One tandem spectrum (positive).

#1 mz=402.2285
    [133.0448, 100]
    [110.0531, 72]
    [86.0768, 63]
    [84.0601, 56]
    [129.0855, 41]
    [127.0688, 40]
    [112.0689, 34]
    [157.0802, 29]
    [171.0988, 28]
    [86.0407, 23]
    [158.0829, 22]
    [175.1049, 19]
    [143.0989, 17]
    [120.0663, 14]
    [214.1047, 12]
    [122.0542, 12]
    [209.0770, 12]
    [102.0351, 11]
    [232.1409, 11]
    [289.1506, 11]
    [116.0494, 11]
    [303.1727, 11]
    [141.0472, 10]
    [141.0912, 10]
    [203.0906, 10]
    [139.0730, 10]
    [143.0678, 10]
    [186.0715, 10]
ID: Low-mass fragments fit 141.0912 C8H13O2+, 120.0663 C4H10NO3+, 116.0494 C8H6N+. Retention time: 2.3 min.

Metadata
Instrument: maXis
Preparation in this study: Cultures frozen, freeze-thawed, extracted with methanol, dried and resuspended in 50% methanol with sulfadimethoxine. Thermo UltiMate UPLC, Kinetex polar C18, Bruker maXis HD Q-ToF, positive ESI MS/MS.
Time: 72 h anaerobic incubation
Strain: Propionibacterium acnes HL002PA2
Method: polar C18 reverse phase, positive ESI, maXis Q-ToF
Extract: methanol
Medium: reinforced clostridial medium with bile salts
Run type: medium control
Data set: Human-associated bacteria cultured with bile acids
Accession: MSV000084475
